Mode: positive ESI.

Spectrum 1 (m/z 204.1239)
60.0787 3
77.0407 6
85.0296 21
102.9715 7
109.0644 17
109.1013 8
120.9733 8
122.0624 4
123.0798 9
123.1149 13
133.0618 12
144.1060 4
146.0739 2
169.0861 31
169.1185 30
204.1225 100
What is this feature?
By mass alone: 85.0296 C4H5O2+. tR 0.4 min.

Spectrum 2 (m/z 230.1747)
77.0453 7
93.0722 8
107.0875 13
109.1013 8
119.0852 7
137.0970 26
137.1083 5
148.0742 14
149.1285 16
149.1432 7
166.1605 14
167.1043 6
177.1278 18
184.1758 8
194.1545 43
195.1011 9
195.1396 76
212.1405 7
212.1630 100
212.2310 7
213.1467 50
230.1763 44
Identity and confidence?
Ion C12H24NO3+, likely [M+H]+ of C12H23NO3; structure open. tR 0.4 min.
Peak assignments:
- m/z 230.1763 C12H24NO3+ (precursor)
- m/z 212.1630 C12H22NO2+ (loss of H2O)
- m/z 195.1396 C12H19O2+ (loss of H2O + NH3)
- m/z 194.1545 C12H20NO+ (loss of 2 H2O)
- m/z 177.1278 C12H17O+ (loss of 2 H2O + NH3)
- m/z 166.1605 C11H20N+ (loss of CH2O2 + H2O)
- m/z 137.0970 C9H13O+ (loss of C3H11NO2)
- m/z 119.0852 C9H11+ (loss of C3H13NO3)
- m/z 109.1013 C8H13+ (loss of C4H11NO3)

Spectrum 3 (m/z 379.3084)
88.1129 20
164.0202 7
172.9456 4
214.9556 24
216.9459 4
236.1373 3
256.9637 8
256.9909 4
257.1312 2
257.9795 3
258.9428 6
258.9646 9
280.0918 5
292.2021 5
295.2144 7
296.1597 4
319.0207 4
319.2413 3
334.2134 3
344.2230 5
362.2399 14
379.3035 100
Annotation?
By mass alone: 88.1129 C5H14N+. tR 0.5 min.

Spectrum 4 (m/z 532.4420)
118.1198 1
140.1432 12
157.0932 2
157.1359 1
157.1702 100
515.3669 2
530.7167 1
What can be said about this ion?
By mass alone: 157.1702 C9H21N2+, 140.1432 C9H18N+. tR 0.5 min.

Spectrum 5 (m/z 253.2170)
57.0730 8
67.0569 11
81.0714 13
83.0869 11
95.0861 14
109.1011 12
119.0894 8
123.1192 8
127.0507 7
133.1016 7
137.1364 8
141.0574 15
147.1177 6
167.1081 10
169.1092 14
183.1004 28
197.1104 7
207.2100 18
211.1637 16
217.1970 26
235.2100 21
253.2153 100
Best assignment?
Best ion formula, uncertain: C16H29O2+. tR 0.7 min.

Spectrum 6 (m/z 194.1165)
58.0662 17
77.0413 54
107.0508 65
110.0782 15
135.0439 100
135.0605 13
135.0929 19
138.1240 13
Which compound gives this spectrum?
Precursor loses C3H9N to 135.0439. By mass alone: 58.0662 C3H8N+. tR 0.8 min.

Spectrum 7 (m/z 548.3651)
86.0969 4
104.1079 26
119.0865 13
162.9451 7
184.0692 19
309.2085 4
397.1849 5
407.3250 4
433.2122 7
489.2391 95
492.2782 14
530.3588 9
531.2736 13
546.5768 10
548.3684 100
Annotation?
Best ion formula, uncertain: C28H55NO7P+. This scan alone may not settle the call. tR 2.0 min.

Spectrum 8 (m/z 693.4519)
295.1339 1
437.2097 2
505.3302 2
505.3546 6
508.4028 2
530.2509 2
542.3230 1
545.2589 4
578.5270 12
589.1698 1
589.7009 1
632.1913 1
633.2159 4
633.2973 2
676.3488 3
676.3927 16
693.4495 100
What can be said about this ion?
Best ion formula, uncertain: C37H66NaO10+. Another ion of the same compound would help confirm this. tR 2.5 min.

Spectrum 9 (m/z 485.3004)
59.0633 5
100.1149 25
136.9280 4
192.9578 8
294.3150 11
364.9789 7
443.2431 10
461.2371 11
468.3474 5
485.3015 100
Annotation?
Best ion formula, uncertain: C28H46KO4+. Another ion of the same compound would help confirm this. tR 2.9 min.

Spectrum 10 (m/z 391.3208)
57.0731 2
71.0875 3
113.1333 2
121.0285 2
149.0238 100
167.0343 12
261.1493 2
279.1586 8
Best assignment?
Ion C25H43O3+, likely [M+H]+ of C25H42O3; structure open. tR 3.4 min.

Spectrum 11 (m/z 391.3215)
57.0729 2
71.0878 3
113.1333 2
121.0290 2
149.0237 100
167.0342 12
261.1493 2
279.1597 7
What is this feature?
Ion C25H43O3+, likely [M+H]+ of C25H42O3; structure open. tR 3.8 min.

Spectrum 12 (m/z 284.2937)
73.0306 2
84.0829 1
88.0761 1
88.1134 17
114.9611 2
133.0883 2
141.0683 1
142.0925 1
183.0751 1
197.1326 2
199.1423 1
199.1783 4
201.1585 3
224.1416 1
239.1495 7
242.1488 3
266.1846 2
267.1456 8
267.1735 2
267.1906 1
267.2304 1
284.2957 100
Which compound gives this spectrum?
Best ion formula, uncertain: C18H38NO+. tR 3.8 min.

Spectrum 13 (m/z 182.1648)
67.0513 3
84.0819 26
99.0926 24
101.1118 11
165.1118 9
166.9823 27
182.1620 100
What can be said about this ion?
By mass alone: 99.0926 C5H11N2+, 84.0819 C5H10N+. tR 4.3 min.

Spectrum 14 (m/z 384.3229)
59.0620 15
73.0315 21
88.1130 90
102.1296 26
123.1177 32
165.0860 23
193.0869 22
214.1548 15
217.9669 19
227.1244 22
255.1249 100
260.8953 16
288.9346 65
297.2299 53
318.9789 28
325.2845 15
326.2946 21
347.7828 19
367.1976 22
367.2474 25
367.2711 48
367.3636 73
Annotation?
By mass alone: 123.1177 C9H15+, 88.1130 C5H14N+. tR 4.3 min.

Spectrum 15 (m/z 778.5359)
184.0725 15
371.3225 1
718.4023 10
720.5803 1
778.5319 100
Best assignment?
Ion C44H77NO8P+, likely [M+H]+ of C44H76NO8P; structure open. Class: Glycerophospholipids. tR 5.2 min.
Peak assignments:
- m/z 778.5319 C44H77NO8P+ (precursor)
- m/z 184.0725 C5H15NO4P+

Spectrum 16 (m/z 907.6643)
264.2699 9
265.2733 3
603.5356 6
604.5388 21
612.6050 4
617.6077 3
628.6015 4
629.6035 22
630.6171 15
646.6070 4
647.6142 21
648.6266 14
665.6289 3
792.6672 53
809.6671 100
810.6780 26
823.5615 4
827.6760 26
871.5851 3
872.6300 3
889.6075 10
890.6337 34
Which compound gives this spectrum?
Ion C48H95N2O11S+, likely [M+NH4]+ of C48H91NO11S; structure open. Class: Sphingolipids. tR 6.5 min.
Peak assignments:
- m/z 890.6337 C48H92NO11S+ (loss of NH3)
- m/z 827.6760 C47H91N2O9+ (loss of CH4O2S)
- m/z 810.6780 C48H92NO8+ (loss of H3NO3S)
- m/z 648.6266 C42H82NO3+
- m/z 630.6171 C42H80NO2+
- m/z 264.2699 C18H34N+

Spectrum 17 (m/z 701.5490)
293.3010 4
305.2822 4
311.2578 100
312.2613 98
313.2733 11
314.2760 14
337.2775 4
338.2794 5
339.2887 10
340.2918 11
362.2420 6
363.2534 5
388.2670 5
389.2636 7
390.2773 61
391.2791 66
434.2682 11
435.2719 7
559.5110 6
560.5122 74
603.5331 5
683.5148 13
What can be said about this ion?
Best ion formula, uncertain: C40H78O7P+. Another ion of the same compound would help confirm this. tR 6.6 min.

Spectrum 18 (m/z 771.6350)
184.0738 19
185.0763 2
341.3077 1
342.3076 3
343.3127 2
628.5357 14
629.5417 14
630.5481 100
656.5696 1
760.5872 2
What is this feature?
A weak lead: SM 39:2;O2, C44H87N2O6P, [M+H]+. tR 7.0 min.
Peak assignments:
- m/z 184.0738 C5H15NO4P+

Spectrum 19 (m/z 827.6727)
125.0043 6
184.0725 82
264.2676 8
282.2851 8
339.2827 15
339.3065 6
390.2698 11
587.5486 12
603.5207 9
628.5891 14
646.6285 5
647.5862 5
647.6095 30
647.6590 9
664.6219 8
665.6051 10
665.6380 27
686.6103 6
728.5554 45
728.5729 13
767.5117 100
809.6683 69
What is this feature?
Precursor loses H2O to 809.6683, C6H12O6 to 647.6095. tR 7.1 min.

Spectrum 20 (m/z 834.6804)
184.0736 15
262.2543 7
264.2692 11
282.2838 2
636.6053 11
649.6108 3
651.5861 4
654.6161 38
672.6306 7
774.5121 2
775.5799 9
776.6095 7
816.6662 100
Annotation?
A weak lead: HexCer 44:4;O2, C50H91NO8, [M+H]+. tR 7.6 min.
Peak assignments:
- m/z 816.6662 C50H90NO7+ (loss of H2O)
- m/z 776.6095 C46H82NO8+ (loss of C4H10)
- m/z 672.6306 C44H82NO3+ (loss of C6H10O5)
- m/z 654.6161 C44H80NO2+ (loss of C6H12O6)
- m/z 636.6053 C44H78NO+ (loss of C6H14O7)
- m/z 264.2692 C18H34N+
- m/z 262.2543 C18H32N+

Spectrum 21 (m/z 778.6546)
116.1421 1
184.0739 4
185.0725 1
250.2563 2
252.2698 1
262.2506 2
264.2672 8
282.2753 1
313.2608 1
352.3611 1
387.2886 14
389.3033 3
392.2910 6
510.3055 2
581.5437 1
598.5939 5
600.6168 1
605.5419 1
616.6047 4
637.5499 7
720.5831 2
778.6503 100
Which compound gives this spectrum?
Precursor loses C6H10O5 to 616.6047, C6H12O6 to 598.5939. tR 7.6 min.

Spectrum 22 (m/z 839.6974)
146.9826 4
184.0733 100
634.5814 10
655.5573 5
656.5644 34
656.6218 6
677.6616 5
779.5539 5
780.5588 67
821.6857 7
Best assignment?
Ion C49H96N2O6P+, likely [M+H]+ of C49H95N2O6P; structure open. tR 8.0 min.
Peak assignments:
- m/z 821.6857 C49H94N2O5P+ (loss of H2O)
- m/z 184.0733 C5H15NO4P+

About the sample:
Run type: pooled QC
Title: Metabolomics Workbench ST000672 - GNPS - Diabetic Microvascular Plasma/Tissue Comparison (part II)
Tags: Metabolomics Workbench, ST000672, MS analysis
